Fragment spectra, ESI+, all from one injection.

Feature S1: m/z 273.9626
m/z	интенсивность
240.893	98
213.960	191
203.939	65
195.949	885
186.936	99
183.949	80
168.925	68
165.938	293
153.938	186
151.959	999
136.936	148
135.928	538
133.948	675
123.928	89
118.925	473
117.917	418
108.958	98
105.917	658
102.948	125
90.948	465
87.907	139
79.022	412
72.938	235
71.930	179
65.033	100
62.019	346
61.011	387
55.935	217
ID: Likely inorganic or metal-containing ion. Confidence 0.80. It comes off at 1.0 min.

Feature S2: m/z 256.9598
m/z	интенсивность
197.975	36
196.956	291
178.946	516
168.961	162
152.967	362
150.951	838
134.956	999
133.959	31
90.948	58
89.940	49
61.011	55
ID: Likely inorganic or metal-containing ion. Confidence 0.80. It comes off at 1.0 min.

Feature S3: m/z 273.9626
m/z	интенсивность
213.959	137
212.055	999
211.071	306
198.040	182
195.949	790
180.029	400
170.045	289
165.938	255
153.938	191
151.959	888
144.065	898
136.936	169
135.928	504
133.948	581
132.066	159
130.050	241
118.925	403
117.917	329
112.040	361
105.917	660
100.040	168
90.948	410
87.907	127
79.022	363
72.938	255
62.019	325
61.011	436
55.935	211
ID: Likely inorganic or metal-containing ion. This scan alone may not settle the call. Confidence 0.78. It comes off at 1.0 min.

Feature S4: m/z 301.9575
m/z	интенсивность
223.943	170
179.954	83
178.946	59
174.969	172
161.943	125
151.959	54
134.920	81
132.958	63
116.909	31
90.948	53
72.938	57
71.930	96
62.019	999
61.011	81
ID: Likely inorganic or metal-containing ion. Confidence 0.80. It comes off at 1.0 min.

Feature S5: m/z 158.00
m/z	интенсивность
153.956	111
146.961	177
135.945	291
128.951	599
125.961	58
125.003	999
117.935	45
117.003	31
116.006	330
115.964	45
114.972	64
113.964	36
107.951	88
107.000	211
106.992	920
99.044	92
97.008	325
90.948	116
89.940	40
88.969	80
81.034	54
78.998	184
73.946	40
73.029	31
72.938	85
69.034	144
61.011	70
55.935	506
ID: Likely inorganic or metal-containing ion. Confidence 0.80. It comes off at 0.9 min.

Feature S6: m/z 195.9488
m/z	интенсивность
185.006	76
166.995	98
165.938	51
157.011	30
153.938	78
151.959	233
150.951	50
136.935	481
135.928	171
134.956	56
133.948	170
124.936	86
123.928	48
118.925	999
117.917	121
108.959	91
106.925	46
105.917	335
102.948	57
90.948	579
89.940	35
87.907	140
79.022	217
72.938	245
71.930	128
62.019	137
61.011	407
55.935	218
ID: Likely inorganic or metal-containing ion. Confidence 0.80. It comes off at 1.0 min.

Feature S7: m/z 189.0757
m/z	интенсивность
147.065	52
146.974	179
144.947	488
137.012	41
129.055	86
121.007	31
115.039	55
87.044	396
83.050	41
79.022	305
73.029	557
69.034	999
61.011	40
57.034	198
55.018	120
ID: Low-mass fragments fit 115.039 C5H7O3+, 87.044 C4H7O2+, 73.029 C3H5O2+, 69.034 C4H5O+, 57.034 C3H5O+, 55.018 C3H3O+. It comes off at 1.0 min.

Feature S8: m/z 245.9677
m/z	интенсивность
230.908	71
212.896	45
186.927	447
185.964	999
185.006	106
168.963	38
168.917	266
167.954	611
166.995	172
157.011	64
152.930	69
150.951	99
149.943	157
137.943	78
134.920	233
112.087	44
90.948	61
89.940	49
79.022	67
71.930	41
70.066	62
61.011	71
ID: Likely inorganic or metal-containing ion. Confidence 0.80. It comes off at 1.0 min.

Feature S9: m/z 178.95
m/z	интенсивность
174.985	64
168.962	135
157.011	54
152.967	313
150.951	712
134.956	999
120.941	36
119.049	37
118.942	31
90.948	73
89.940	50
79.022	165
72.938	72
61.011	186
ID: Likely inorganic or metal-containing ion. Confidence 0.80. It comes off at 1.0 min.

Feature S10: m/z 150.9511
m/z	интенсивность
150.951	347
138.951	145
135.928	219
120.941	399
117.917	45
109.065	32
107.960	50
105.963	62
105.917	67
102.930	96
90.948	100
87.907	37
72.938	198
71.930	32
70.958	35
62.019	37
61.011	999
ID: Likely inorganic or metal-containing ion. Confidence 0.80. It comes off at 1.0 min.

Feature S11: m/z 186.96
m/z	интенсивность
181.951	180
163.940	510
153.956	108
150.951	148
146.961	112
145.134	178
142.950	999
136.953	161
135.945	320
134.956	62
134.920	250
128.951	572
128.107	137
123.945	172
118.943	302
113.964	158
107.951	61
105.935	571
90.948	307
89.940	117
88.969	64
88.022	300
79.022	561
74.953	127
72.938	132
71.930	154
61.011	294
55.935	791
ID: Likely inorganic or metal-containing ion. Confidence 0.80. It comes off at 1.0 min.

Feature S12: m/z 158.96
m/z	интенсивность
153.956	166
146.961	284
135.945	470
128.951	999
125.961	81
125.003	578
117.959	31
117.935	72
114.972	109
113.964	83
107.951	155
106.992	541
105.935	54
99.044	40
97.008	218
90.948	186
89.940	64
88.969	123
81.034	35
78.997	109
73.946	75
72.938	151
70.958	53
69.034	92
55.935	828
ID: Likely inorganic or metal-containing ion. Confidence 0.80. It comes off at 1.0 min.

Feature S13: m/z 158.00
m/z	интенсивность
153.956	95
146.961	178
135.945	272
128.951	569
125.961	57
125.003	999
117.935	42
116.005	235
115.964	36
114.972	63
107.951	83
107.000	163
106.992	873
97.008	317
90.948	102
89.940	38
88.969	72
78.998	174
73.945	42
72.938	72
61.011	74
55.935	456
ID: Likely inorganic or metal-containing ion. Confidence 0.80. It comes off at 1.0 min.

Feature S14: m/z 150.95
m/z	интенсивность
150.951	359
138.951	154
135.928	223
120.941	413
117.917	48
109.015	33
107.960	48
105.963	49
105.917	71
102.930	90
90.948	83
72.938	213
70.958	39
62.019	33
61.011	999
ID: Likely inorganic or metal-containing ion. Confidence 0.80. It comes off at 1.0 min.

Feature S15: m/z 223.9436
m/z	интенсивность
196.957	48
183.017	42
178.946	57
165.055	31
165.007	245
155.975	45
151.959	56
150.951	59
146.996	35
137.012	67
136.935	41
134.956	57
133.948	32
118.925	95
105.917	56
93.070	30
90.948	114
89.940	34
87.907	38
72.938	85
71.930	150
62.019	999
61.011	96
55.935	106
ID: Likely inorganic or metal-containing ion. Confidence 0.80. It comes off at 1.0 min.

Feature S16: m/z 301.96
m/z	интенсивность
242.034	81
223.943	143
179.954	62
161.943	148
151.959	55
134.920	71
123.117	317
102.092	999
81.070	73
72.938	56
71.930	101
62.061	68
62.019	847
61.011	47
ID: Likely inorganic or metal-containing ion. This scan alone may not settle the call. Confidence 0.78. It comes off at 1.0 min.

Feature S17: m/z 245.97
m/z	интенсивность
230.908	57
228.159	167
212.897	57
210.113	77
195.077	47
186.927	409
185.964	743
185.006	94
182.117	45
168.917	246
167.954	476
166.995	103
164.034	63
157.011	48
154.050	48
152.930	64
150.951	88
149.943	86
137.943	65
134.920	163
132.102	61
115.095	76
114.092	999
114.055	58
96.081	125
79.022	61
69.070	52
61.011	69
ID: Likely inorganic or metal-containing ion. This scan alone may not settle the call. Confidence 0.78. It comes off at 1.0 min.

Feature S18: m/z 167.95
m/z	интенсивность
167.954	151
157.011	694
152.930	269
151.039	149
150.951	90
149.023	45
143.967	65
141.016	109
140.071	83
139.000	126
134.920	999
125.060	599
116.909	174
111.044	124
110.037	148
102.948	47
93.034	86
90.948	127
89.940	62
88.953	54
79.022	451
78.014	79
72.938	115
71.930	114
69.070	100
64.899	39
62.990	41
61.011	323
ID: Likely inorganic or metal-containing ion. This scan alone may not settle the call. Confidence 0.78. It comes off at 1.0 min.

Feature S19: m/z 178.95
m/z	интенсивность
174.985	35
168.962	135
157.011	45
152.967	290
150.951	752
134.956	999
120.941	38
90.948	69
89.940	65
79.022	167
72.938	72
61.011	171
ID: Likely inorganic or metal-containing ion. Confidence 0.80. It comes off at 1.0 min.

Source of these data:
Organism or sample type: Euphorbiaceae
MS platform: Q-Exactive Plus
Preparation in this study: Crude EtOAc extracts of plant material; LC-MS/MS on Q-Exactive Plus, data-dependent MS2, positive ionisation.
Material: plant crude extract
Extract: ethyl acetate
Setting: New Caledonia
Method: Q-Exactive Plus, ddMS2, positive mode
Project: New Caledonian Euphorbiaceae part2
